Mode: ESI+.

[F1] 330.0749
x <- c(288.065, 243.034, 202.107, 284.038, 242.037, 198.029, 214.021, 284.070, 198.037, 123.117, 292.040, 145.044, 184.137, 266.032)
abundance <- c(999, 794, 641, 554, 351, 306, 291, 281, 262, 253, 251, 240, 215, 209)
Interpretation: Precursor loses C2H2O to 288.065, CH2O2 to 284.070. Ranked ion formulas (unconfirmed): C12H16N3O6S+, score 0.79. The first would be C12H15N3O6S as [M+H]+. If C12H16N3O6S+: fragments: 288.065 C10H14N3O5S+, 284.070 C11H14N3O4S+, 243.034 C10H11O5S+, 202.107 C9H16NO4+, 145.044 C5H9N2OS+, 123.117 C9H15+. Observed at 13.6 min.

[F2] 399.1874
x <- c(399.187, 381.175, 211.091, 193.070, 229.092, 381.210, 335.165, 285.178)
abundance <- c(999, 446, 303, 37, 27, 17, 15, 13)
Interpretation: Precursor loses H2O to 381.175. Ranked ion formulas (unconfirmed): C17H27N4O7+, score 0.30; C23H25F2N2O2+, score 0.21. Observed at 13.6 min.

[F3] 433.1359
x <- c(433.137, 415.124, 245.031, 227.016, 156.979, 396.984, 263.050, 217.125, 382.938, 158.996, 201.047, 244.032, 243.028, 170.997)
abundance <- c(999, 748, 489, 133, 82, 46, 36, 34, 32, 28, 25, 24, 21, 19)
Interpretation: Precursor loses H2O to 415.124. Ranked ion formulas (unconfirmed): C18H26ClN2O8+, score 0.08. Observed at 13.6 min.

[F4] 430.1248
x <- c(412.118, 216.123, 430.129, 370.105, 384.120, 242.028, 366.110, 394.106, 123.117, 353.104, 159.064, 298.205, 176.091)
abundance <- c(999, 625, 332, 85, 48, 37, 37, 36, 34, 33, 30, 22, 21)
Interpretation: Precursor loses H2O to 412.118. Ranked ion formulas (unconfirmed): C20H20N3O8+, score 0.46; C19H25ClNO8+, score 0.27; C18H25NO9P+, score 0.18. Observed at 13.7 min.

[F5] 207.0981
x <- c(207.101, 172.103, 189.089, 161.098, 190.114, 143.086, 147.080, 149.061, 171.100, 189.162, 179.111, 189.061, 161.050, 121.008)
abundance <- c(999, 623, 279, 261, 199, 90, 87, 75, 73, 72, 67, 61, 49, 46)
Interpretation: Best ion formula, uncertain: C10H16NaO3+. Another ion of the same compound would help confirm this. Observed at 13.7 min.

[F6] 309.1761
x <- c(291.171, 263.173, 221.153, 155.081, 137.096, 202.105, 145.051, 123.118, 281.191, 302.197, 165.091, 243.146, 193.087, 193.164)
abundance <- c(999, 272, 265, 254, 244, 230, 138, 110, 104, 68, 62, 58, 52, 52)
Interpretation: Precursor loses CH2O2 to 263.173. Low-mass fragments fit 123.118 C9H15+. Observed at 13.7 min.

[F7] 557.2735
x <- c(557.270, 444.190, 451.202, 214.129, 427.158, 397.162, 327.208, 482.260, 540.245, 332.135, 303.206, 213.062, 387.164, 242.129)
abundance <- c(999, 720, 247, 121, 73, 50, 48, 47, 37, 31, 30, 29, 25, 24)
label <- c("C24H41N6O7S+ precursor", "C18H30N5O6S+ loss of C6H11NO", NA, "C8H16N5O2+", NA, NA, NA, NA, "C24H38N5O7S+ loss of NH3", NA, NA, "C7H9N4O4+", NA, NA)
Interpretation: Best ion formula, uncertain: C24H41N6O7S+. Class: Carboxylic acids and derivatives. Confidence 0.71. Observed at 13.7 min.

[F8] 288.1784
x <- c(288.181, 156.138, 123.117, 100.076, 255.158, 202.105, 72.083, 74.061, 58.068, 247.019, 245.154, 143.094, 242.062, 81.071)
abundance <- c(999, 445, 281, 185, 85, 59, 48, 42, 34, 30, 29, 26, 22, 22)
label <- c("C14H26NO5+ precursor", "C9H18NO+ loss of C5H8O4", "C9H15+ loss of C5H11NO5", "C5H10NO+ loss of C9H16O4", NA, NA, NA, "C3H8NO+", NA, NA, NA, NA, NA, "C6H9+")
Interpretation: Ion C14H26NO5+, likely [M+H]+ of C14H25NO5; structure open. Confidence 0.84. Observed at 13.7 min.
Structure candidates for C14H25NO5 [M+H]+, most likely first: COC(=O)CCC(=O)OC1CC(C)(C)N(O)C(C)(C)C1 8% | CC1(C)CC(OC(=O)CCCC(=O)O)CC(C)(C)N1O (in silico) 8% | CC(CC(=O)O)C(=O)OC1CC(C)(C)N(O)C(C)(C)C1 7% | none of these 77%

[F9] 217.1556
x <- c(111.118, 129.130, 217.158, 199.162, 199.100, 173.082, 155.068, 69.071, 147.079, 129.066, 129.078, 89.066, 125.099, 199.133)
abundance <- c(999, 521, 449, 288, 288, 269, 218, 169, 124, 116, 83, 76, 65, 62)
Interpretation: Low-mass fragments fit 111.118 C8H15+, 69.071 C5H9+. Observed at 13.8 min.

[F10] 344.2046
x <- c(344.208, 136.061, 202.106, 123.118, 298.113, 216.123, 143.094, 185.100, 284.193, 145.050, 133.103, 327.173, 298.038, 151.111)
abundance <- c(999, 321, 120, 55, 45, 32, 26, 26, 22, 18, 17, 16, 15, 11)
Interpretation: Low-mass fragments fit 123.118 C9H15+. Ranked ion formulas (unconfirmed): C15H31NNaO6+, score 0.08. Observed at 13.8 min.

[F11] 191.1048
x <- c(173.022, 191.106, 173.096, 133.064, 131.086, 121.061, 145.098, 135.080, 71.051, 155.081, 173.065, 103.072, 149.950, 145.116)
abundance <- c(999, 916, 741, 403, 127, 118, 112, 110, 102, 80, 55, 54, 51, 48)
label <- c(NA, "C12H15O2+ precursor", "C12H13O+ loss of H2O", "C9H9O+ loss of C3H6O", "C10H11+ loss of C2H4O2", NA, NA, "C9H11O+ loss of C3H4O", NA, NA, NA, NA, NA, NA)
Interpretation: Ion C12H15O2+, likely [M+H]+ of C12H14O2; structure open. A better scan would help confirm this. Confidence 0.88. Observed at 13.8 min.
Structure candidates for C12H14O2 [M+H]+, most likely first: 1-phenylhexane-1,5-dione, CC(=O)CCCC(=O)c1ccccc1 14% | none of these 86%

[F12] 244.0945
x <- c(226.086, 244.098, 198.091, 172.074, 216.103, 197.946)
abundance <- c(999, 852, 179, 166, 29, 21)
label <- c("C12H13NNaO2+ loss of H2O", NA, "C11H13NNaO+ loss of CH2O2", NA, NA, NA)
Interpretation: Tentatively 3-phenyl-2-(propanoylamino)propanoic acid, CCC(=O)NC(Cc1ccccc1)C(=O)O (C12H15NO3, [M+Na]+). Class: Carboxylic acids and derivatives. Another ion of the same compound would help confirm this. Confidence 0.69. Observed at 13.9 min.

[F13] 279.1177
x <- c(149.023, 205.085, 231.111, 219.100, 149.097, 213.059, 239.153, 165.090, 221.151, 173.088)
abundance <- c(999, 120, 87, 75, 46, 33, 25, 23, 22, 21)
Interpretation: Composition C14H19N2O2S+; not identified further. A better scan would help confirm this. Much of the strong signal is not assigned to this ion. Observed at 13.9 min.

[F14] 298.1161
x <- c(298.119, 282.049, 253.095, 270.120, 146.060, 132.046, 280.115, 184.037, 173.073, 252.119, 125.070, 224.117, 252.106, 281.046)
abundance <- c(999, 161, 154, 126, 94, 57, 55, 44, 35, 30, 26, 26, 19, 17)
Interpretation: Composition C16H16N3O3+; not identified further. Observed at 13.9 min.

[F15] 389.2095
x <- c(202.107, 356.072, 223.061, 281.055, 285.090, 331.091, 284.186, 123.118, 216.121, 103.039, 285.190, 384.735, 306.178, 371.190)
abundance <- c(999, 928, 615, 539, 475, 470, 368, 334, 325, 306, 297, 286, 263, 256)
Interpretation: Low-mass fragments fit 123.118 C9H15+. Observed at 13.9 min.

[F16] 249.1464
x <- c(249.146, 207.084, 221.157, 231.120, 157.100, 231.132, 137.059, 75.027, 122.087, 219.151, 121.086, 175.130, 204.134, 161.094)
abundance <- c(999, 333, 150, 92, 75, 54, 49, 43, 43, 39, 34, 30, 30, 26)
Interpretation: Best ion formula, uncertain: C15H21O3+. Observed at 14.0 min.

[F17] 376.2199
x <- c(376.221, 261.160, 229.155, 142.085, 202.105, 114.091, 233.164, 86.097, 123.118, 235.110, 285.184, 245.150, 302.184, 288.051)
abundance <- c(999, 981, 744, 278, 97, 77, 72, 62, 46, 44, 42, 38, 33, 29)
label <- c("C20H30N3O4+ precursor", "C15H21N2O2+ loss of C5H9NO2", "C11H21N2O3+ loss of C9H9NO", "C7H12NO2+", NA, "C6H12NO+", "C14H21N2O+ loss of C6H9NO3", "C5H12N+", "C9H15+", NA, NA, NA, NA, NA)
Interpretation: Ion C20H30N3O4+, likely [M+H]+ of C20H29N3O4; structure open. Confidence 0.81. Observed at 14.0 min.
Structure candidates for C20H29N3O4 [M+H]+, most likely first: CC(C)C(C(=O)N1CCCC1C(=O)O)N(C)C(=O)C(N)Cc1ccccc1 (in silico) 20% | none of these 80%

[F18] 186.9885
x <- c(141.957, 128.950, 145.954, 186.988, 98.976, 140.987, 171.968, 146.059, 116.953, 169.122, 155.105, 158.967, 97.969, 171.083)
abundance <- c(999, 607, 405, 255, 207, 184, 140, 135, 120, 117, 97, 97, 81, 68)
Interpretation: Reads as inorganic or metal-containing ion. Confidence 0.80. Observed at 14.1 min.

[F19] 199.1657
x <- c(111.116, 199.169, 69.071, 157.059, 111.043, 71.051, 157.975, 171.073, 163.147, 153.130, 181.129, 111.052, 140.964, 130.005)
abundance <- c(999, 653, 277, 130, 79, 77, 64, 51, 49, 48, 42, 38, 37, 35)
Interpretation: Unknown. Observed at 14.1 min.

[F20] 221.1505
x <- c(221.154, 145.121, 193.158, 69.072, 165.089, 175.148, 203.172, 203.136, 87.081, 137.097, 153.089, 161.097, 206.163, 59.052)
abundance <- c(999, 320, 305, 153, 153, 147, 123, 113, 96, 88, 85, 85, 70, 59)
label <- c("C14H21O2+ precursor", "C8H17O2+ loss of C6H4", "C13H21O+ loss of CO", "C5H9+ loss of C9H12O2", NA, "C13H19+ loss of CH2O2", NA, NA, "C5H11O+ loss of C9H10O", "C9H13O+ loss of C5H8O", NA, "C11H13O+ loss of C3H8O", NA, NA)
Interpretation: Ion C14H21O2+, likely [M+H]+ of C14H20O2; structure open. A better scan would help confirm this. Confidence 0.80. Observed at 14.1 min.
Structure candidates for C14H20O2 [M+H]+, most likely first: 2,2,5,7,8-Pentamethyl-6-chromanol, Cc1c(C)c2c(c(C)c1O)CCC(C)(C)O2 31% | 2,3,5-trimethyl-6-(3-methylbut-2-enyl)benzene-1,4-diol, CC(C)=CCc1c(C)c(O)c(C)c(C)c1O 5% | 6-methoxy-2,2,7,8-tetramethyl-3,4-dihydrochromene, COc1cc2c(c(C)c1C)OC(C)(C)CC2 5% | none of these 59%

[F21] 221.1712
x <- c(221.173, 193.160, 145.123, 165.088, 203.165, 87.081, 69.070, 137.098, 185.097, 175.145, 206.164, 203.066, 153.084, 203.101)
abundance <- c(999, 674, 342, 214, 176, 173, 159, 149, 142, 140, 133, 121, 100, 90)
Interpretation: Not annotated. Observed at 14.1 min.

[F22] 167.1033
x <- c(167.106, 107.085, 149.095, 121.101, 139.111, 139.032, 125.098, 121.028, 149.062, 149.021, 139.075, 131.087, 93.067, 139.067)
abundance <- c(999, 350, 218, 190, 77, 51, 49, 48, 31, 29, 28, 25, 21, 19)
label <- c("C8H16NaO2+ precursor", "C8H11+ loss of H5NaO2", "C8H14NaO+ loss of H2O", NA, "C7H16NaO+ loss of CO", NA, "C8H13O+ loss of H3NaO", NA, NA, NA, "C6H12NaO2+ loss of C2H4", NA, NA, NA)
Interpretation: Best ion formula, uncertain: C8H16NaO2+. Confidence 0.67. Observed at 14.1 min.

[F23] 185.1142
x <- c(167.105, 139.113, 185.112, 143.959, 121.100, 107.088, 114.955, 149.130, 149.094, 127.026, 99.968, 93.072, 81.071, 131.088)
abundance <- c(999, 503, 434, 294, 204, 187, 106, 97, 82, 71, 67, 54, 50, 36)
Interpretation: Precursor loses H2O to 167.105. Low-mass fragments fit 93.072 C7H9+. Observed at 14.1 min.

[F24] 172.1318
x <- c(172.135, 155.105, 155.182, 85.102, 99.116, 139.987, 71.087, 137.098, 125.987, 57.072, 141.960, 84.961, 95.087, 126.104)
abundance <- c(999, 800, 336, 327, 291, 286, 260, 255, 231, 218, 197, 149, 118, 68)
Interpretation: Best ion formula, uncertain: C9H18NO2+. Observed at 14.2 min.

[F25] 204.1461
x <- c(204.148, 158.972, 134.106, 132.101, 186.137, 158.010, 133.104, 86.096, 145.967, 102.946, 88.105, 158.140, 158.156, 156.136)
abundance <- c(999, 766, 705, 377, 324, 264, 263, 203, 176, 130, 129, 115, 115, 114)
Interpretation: Precursor loses H2O to 186.137, CH2O2 to 158.140. Low-mass fragments fit 86.096 C5H12N+. Possible markers: 86.096 (leucine or isoleucine immonium). Observed at 14.2 min.

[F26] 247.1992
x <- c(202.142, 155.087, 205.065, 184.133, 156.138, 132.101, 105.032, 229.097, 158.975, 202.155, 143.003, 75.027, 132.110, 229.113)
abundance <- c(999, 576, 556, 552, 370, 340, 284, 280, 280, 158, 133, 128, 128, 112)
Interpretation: Precursor loses C2H7N to 202.142, C3H9NO2 to 156.138. Observed at 14.2 min.

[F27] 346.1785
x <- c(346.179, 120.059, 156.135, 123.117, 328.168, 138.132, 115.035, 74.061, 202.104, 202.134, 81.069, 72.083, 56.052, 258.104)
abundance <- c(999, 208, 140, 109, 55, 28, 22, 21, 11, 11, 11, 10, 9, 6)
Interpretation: Precursor loses H2O to 328.168. Low-mass fragments fit 74.061 C3H8NO+. Observed at 14.2 min.

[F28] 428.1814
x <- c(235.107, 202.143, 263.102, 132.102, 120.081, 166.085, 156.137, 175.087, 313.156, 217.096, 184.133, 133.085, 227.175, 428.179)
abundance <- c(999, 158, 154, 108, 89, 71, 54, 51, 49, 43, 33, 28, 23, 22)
label <- c("C12H15N2O3+ loss of C10H11NO3", "C10H20NO3+", "C13H15N2O4+ loss of C9H11NO2", "C6H14NO2+", "C8H10N+", "C9H12NO2+", "C9H18NO+", "C10H11N2O+", "C18H21N2O3+ loss of C4H5NO3", "C12H13N2O2+", NA, NA, NA, "C22H26N3O6+ precursor")
Interpretation: Likely Asp-Phe-Phe, NC(CC(=O)O)C(=O)NC(Cc1ccccc1)C(=O)NC(Cc1ccccc1)C(=O)O or a close isomer (C22H25N3O6, [M+H]+). Confidence 0.74. Observed at 14.2 min.
Structure candidates for C22H25N3O6 [M+H]+, most likely first: Asp-Phe-Phe, NC(CC(=O)O)C(=O)NC(Cc1ccccc1)C(=O)NC(Cc1ccccc1)C(=O)O 74% | none of these 26%

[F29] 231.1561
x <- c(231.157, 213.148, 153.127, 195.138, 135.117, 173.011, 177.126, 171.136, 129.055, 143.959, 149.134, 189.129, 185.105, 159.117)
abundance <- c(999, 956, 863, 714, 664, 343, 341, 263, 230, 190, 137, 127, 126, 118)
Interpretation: Precursor loses 3 H2O to 177.126, C2H4O2 to 171.136. Ranked ion formulas (unconfirmed): C12H23O4+, score 0.83. The first would be C12H22O4 as [M+H]+. If C12H23O4+: peaks explained: 213.148 C12H21O3+, 195.138 C12H19O2+, 177.126 C12H17O+, 171.136 C10H19O2+, 159.117 C12H15+, 153.127 C10H17O+, 149.134 C11H17+, 135.117 C10H15+, 129.055 C6H9O3+. Observed at 14.3 min.

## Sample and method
Source: Aspergillus sydowii
MS platform: TripleTOF 5600
Method: TripleTOF 5600+ positive, Phenyl-Hexyl nanoLC
Treatment: 1 M NaCl (optimal)
Material: culture supernatant
Time: 4 days
Strain: EXF-12860
Dataset: Untargeted Metabolomics of cell-free extracts from Aspergillus sydowii grown under low- and high-salt conditions
Accession: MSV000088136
